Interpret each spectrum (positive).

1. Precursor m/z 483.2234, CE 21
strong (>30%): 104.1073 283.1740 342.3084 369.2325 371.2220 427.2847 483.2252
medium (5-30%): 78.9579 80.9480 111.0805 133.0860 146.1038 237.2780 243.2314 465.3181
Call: No confident match or formula. The spectrum may be mixed. Eluted at 5.2 min.

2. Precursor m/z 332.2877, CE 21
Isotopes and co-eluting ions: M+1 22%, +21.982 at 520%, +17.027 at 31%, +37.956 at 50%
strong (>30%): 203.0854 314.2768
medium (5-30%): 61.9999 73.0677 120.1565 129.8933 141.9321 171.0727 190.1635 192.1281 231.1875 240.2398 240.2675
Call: The ion is C19H39O4+. The selected precursor is its M+1 isotope peak. Eluted at 5.3 min.

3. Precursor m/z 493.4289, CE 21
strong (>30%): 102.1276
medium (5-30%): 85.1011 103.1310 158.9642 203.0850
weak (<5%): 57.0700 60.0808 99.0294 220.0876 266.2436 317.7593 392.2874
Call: No annotation. The spectrum may be mixed. Eluted at 5.5 min.

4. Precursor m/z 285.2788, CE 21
strong (>30%): 285.2788 [precursor]
medium (5-30%): 57.0699 [C4H9+] 71.0855 [C5H11+] 85.1012 [C6H13+] 89.0597 103.0753 [C5H11O2+]
weak (<5%): 55.0543 [C4H7+] 69.0699 [C5H9+] 81.0698 [C6H9+] 83.0855 [C6H11+] 95.0854 [C7H11+] 97.1012 [C7H13+] 101.0597 [C5H9O2+] 109.1012 [C8H13+] 111.0804 [C7H11O+] 117.0909 [C6H13O2+] 121.1012 [C9H13+] 125.0962 [C8H13O+] 131.1066 [C7H15O2+] 135.1169 [C10H15+] 139.1120 [C9H15O+] 149.1325 [C11H17+] 153.1273 [C10H17O+] 163.1483 173.1538 [C10H21O2+] 187.1693 [C11H23O2+] 201.1853 [C12H25O2+] 215.2010 [C13H27O2+] 229.2167 [C14H29O2+] 247.2418
Call: [M+H]+ of C18H36O2; a weak lead is stearic acid, CCCCCCCCCCCCCCCCCC(=O)O or something close to it. Likely class: Fatty Acyls. The spectrum may be mixed. Eluted at 5.6 min.
Possible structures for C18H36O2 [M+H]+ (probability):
stearic acid, CCCCCCCCCCCCCCCCCC(=O)O 51%
ethyl hexadecanoate, CCCCCCCCCCCCCCCC(=O)OCC 6%
other 43%

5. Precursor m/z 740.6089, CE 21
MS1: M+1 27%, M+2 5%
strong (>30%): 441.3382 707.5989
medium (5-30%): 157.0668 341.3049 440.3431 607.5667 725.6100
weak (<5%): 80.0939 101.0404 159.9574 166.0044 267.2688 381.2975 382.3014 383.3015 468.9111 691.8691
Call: The ion is C42H84NaO8+. The selected precursor is its M+1 isotope peak. Eluted at 5.7 min.

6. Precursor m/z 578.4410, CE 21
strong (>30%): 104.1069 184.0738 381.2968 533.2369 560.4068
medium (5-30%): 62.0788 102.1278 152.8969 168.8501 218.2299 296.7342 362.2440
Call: Unknown. Eluted at 5.7 min.

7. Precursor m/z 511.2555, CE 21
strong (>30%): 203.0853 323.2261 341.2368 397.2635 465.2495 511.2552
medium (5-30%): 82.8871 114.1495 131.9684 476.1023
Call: Candidate ion formulas, none certain: C21H46NaO8P2+, score 0.26. Losses from the precursor: CH2O2 to 465.2495. Eluted at 5.7 min.

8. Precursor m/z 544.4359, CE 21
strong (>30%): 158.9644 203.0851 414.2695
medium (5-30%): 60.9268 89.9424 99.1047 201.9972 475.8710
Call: Ion formula probably C34H58NO4+. Eluted at 5.8 min.

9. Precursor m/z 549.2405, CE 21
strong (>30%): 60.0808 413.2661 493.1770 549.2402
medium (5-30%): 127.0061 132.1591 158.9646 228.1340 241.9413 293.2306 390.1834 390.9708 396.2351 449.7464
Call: Losses from the precursor: C4H8 to 493.1770. Eluted at 5.9 min.

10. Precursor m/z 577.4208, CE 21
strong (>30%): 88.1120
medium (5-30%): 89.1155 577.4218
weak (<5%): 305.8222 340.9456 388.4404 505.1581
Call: Candidate ion formulas, none certain: C33H57N2O6+, score 0.19. Eluted at 6.0 min.

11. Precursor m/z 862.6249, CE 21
strong (>30%): 264.2684 [C18H34N+] 520.5076 [C34H66NO2+] 844.6110 862.6321 [precursor]
medium (5-30%): 119.0377 184.0734 [C9H12O4+•] 332.1346 [C14H22NO8+] 360.8402 371.3219 390.4736 528.9014 538.5178 [C34H68NO3+]
Call: Tentatively the lipid Hex2Cer 34:1;O2 (C46H87NO13, [M+H]+). This scan alone may not settle the call. Eluted at 6.0 min.

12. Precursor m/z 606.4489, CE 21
strong (>30%): 104.1069 [C5H14NO+] 184.0734 [C5H15NO4P+] 606.4495 [precursor]
medium (5-30%): 588.4407
weak (<5%): 461.4493
Call: Tentatively the lipid LPC 24:1 (C32H64NO7P, [M+H]+). The spectrum may be mixed. Eluted at 6.1 min.

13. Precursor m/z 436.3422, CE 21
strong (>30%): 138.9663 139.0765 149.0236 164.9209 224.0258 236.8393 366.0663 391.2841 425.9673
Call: Ion formula probably C26H46NO4+. The spectrum may be mixed. Eluted at 6.2 min.

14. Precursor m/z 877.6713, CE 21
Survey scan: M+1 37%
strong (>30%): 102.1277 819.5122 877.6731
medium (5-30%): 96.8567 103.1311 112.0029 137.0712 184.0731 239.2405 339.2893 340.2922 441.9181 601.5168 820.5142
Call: No annotation. Eluted at 6.5 min.

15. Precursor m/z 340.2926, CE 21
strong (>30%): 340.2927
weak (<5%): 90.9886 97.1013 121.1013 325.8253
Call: The ion is C21H39O3+. The selected precursor is its M+1 isotope peak. Eluted at 6.5 min.

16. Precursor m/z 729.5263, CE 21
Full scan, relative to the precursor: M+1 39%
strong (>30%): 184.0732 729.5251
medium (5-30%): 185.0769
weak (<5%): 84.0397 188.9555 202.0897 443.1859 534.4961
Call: Likely the lipid PC 32:3 (C40H74NO8P, [M+H]+). The selected precursor is its M+1 isotope peak. Eluted at 6.5 min.

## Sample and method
Organism or sample type: Homo sapiens; human cytomegalovirus
MS platform: Thermo Orbitrap Exploris 240
Treatment: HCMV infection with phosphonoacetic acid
Time: 72 hours post infection
Material: cultured primary fibroblast cells
Strain: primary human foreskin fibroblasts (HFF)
Method: positive mode, reversed phase C18
Dose: 100 ug/mL
Project: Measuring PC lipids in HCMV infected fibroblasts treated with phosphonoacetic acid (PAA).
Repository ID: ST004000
